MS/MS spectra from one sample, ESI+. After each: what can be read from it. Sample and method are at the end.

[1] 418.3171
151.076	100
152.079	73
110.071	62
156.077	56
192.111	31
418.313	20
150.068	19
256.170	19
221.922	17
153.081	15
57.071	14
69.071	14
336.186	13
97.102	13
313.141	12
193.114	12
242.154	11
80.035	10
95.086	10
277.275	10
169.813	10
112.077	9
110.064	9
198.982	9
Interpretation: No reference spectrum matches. No confident formula. Low-mass fragments fit 156.077 C6H10N3O2+, 110.071 C5H8N3+, 97.102 C7H13+, 95.086 C7H11+, 69.071 C5H9+. RT = 12.8 min

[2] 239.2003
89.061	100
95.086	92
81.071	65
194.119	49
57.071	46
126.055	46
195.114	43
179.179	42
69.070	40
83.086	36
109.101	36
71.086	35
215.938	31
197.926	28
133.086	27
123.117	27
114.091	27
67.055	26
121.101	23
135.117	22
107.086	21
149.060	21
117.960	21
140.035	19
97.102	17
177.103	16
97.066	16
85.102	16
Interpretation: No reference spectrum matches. No confident formula. Losses from the precursor: C2H4O2 to 179.179. Low-mass fragments fit 135.117 C10H15+, 123.117 C9H15+, 121.101 C9H13+, 109.101 C8H13+, 107.086 C8H11+, 97.102 C7H13+, 97.066 C6H9O+, 95.086 C7H11+, 89.061 C4H9O2+, 85.102 C6H13+, 83.086 C6H11+, 81.071 C6H9+, 71.086 C5H11+, 69.070 C5H9+, 67.055 C5H7+. RT = 12.8 min

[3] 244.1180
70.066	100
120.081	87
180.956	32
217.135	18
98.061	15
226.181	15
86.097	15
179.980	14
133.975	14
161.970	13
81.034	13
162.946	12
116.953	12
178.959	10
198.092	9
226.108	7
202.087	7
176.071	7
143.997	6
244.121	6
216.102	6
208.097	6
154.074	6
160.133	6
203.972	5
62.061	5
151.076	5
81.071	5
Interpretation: Likely formula C11H17NO5 ([M+H]+, ion C11H18NO5+). RT = 12.8 min.
Fragment ions: 62.061 C2H8NO+; 70.066 C4H8N+; 81.034 C5H5O+; 81.071 C6H9+; 86.097 C5H12N+; 98.061 C5H8NO+; 120.081 C8H10N+; 151.076 C9H11O2+; 160.133 C8H18NO2+; 176.071 C10H10NO2+; 208.097 C11H14NO3+; 226.108 C11H16NO4+; 244.121 C11H18NO5+ (precursor)

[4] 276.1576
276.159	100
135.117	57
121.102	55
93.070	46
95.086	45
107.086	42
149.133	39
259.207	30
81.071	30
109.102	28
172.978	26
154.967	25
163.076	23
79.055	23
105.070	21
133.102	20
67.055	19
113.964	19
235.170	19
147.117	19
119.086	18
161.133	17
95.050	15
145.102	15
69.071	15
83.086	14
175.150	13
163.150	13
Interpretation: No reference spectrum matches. No confident formula. Losses from the precursor: C5H7NO3 to 147.117. Low-mass fragments fit 161.133 C12H17+, 149.133 C11H17+, 147.117 C11H15+, 135.117 C10H15+, 133.102 C10H13+, 121.102 C9H13+, 119.086 C9H11+, 109.102 C8H13+, 107.086 C8H11+, 105.070 C8H9+, 95.086 C7H11+, 95.050 C6H7O+, 93.070 C7H9+, 81.071 C6H9+, 79.055 C6H7+, 69.071 C5H9+. RT = 12.9 min

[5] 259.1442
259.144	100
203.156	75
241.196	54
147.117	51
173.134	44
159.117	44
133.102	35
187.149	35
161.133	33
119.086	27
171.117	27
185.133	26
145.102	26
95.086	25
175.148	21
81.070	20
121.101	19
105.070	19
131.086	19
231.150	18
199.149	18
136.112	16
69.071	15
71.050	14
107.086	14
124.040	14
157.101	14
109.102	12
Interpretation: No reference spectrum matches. No confident formula. Losses from the precursor: CO to 231.150. Low-mass fragments fit 173.134 C13H17+, 161.133 C12H17+, 159.117 C12H15+, 157.101 C12H13+, 147.117 C11H15+, 145.102 C11H13+, 133.102 C10H13+, 131.086 C10H11+, 124.040 C6H6NO2+, 121.101 C9H13+, 119.086 C9H11+, 109.102 C8H13+, 107.086 C8H11+, 105.070 C8H9+, 95.086 C7H11+, 81.070 C6H9+, 71.050 C4H7O+, 69.071 C5H9+. RT = 12.9 min

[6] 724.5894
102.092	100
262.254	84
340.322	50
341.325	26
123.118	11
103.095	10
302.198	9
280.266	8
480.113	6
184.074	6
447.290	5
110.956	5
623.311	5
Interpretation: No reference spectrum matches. Ranked ion formulas (unconfirmed): C46H78NO5+ (score 0.20, explains 69%). Low-mass fragments fit 123.118 C9H15+, 102.092 C5H12NO+. RT = 12.9 min

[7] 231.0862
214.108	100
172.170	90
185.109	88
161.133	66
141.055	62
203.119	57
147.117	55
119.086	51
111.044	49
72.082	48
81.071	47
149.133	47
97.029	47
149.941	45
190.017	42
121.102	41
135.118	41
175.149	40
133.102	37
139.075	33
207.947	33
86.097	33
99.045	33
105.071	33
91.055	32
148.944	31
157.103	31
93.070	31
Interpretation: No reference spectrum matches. No confident formula. Losses from the precursor: C5H8O4 to 99.045. Low-mass fragments fit 141.055 C7H9O3+, 119.086 C9H11+, 111.044 C6H7O2+, 99.045 C5H7O2+, 97.029 C5H5O2+, 93.070 C7H9+, 91.055 C7H7+, 81.071 C6H9+. RT = 12.9 min

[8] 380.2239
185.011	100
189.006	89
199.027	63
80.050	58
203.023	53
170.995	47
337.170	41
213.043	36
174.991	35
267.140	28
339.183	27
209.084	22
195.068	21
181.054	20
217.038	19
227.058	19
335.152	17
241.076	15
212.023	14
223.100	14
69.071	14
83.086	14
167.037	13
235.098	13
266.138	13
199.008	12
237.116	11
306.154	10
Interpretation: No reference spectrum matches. No confident formula. Low-mass fragments fit 83.086 C6H11+, 80.050 C5H6N+, 69.071 C5H9+. RT = 13.0 min

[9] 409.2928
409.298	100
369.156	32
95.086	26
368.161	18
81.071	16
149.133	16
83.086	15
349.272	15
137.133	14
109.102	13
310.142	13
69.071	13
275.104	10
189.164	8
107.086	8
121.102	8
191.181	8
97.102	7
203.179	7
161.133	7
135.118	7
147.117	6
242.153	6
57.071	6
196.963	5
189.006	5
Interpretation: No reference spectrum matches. No confident formula. Losses from the precursor: C2H4O2 to 349.272. Low-mass fragments fit 161.133 C12H17+, 149.133 C11H17+, 137.133 C10H17+, 135.118 C10H15+, 121.102 C9H13+, 109.102 C8H13+, 107.086 C8H11+, 97.102 C7H13+, 95.086 C7H11+, 83.086 C6H11+, 81.071 C6H9+. RT = 13.0 min

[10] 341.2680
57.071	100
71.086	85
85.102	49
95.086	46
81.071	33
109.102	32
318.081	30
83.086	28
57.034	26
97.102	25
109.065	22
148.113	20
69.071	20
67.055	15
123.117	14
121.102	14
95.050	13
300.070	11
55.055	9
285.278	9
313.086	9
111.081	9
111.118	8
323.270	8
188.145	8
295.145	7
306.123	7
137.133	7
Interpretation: The ion is C20H37O4+. A better scan would help confirm this. RT = 13.0 min.
Fragment ions: 55.055 C4H7+; 57.034 C3H5O+; 57.071 C4H9+; 67.055 C5H7+; 69.071 C5H9+; 71.086 C5H11+; 81.071 C6H9+; 83.086 C6H11+; 85.102 C6H13+; 95.050 C6H7O+; 95.086 C7H11+; 97.102 C7H13+; 109.065 C7H9O+; 109.102 C8H13+; 111.081 C7H11O+; 111.118 C8H15+; 121.102 C9H13+; 123.117 C9H15+; 137.133 C10H17+

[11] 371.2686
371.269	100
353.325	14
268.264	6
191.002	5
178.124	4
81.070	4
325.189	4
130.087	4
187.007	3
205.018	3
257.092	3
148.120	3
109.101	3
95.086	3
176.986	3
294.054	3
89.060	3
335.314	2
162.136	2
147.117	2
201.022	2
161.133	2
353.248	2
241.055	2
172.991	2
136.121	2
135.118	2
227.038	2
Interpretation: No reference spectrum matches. No confident formula. Low-mass fragments fit 161.133 C12H17+, 147.117 C11H15+, 135.118 C10H15+, 130.087 C6H12NO2+, 109.101 C8H13+, 95.086 C7H11+, 89.060 C4H9O2+, 81.070 C6H9+. RT = 13.0 min

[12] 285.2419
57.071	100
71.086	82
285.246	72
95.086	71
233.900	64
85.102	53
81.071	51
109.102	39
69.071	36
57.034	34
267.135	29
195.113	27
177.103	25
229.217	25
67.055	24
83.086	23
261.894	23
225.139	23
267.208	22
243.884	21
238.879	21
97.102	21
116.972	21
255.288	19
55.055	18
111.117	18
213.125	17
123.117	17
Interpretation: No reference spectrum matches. No confident formula. Low-mass fragments fit 111.117 C8H15+, 109.102 C8H13+, 97.102 C7H13+, 95.086 C7H11+, 85.102 C6H13+, 83.086 C6H11+, 81.071 C6H9+, 71.086 C5H11+, 67.055 C5H7+, 57.034 C3H5O+, 55.055 C4H7+. RT = 13.0 min

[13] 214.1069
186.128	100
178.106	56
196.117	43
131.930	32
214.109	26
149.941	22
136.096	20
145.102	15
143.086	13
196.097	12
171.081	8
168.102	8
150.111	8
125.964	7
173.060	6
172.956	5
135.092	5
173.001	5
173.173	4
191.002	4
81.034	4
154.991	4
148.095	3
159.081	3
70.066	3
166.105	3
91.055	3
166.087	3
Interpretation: Tentative composition C10H16NO4+. This spectrum alone may not be enough to confirm it. RT = 13.0 min

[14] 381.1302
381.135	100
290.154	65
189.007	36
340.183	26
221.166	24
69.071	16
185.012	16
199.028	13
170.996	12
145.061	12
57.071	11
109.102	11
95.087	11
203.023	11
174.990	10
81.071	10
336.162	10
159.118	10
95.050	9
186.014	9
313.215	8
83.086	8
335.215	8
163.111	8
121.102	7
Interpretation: Tentative composition C20H22NaO6+. This spectrum alone may not be enough to confirm it. RT = 13.0 min

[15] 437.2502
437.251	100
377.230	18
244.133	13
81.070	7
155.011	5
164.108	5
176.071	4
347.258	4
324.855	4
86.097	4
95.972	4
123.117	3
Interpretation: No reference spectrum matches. No confident formula. Losses from the precursor: C2H4O2 to 377.230. Low-mass fragments fit 164.108 C10H14NO+, 123.117 C9H15+, 86.097 C5H12N+, 81.070 C6H9+. RT = 13.0 min

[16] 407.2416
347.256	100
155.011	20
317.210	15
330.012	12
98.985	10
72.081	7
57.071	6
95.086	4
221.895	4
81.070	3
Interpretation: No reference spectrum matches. No confident formula. Low-mass fragments fit 72.081 C4H10N+, 57.071 C4H9+. RT = 13.0 min

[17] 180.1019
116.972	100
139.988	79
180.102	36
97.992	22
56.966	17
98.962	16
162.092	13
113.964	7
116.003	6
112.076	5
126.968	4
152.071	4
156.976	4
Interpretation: Tentative composition C10H14NO2+. This spectrum alone may not be enough to confirm it. Some main peaks are unassigned, so the spectrum may be mixed. RT = 13.1 min

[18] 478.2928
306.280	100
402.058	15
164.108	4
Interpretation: Likely formula C23H44NO7P ([M+H]+, ion C23H45NO7P+). RT = 13.1 min.
Fragment ions: 306.280 C20H36NO+
Ranked candidates for C23H44NO7P [M+H]+: 0.46 GP-NAE 18:2, CCCCCC=CCC=CCCCCCCCC(=O)NCCOP(=O)(O)OCC(O)CO; 0.54 not listed

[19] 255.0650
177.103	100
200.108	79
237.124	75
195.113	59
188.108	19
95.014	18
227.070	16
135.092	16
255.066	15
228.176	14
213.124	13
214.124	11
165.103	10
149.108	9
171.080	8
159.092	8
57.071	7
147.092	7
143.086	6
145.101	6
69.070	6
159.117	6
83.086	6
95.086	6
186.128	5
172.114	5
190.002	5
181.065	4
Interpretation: Tentative composition C15H11O4+. Some main peaks are unassigned, so the spectrum may be mixed. RT = 13.1 min

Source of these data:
Source given for the study: cereal vinegar sediment (food)
Mass spectrometer: Q Exactive HF-X
Sample metadata: extract: 80% methanol; method: positive mode, HSS T3, Q Exactive HF-X; material: cereal vinegar sediment
Data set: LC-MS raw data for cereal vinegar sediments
